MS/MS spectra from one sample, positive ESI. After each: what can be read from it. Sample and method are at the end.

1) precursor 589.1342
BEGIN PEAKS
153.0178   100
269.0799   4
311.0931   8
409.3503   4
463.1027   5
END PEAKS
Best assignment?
Ion formula probably C31H25O12+. tR 12.9 min.
Annotated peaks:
- 153.0178 C7H5O4+

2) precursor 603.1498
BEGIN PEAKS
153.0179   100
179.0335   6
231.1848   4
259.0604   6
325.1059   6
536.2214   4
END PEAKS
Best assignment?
Ion formula probably C32H27O12+. tR 13.4 min.
Annotated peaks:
- 153.0179 C7H5O4+
- 179.0335 C9H7O4+
- 325.1059 C19H17O5+

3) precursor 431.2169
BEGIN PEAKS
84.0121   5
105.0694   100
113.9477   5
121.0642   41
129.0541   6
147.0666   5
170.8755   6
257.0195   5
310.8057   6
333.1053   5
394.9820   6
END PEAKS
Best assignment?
Fragments with one fitting formula: 129.0541 C6H9O3+, 121.0642 C8H9O+, 105.0694 C8H9+. Formula candidates: C19H37NaO7P+ 0.47. tR 13.5 min.

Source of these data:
Organism or sample type: Sorghum bicolor
Acquired on: Orbitrap Fusion
Method: HSS T3 reversed-phase LC, positive ESI, Orbitrap Fusion
Strain: accession PI29
Material: root
Project: Sorghum Root Metabolomics
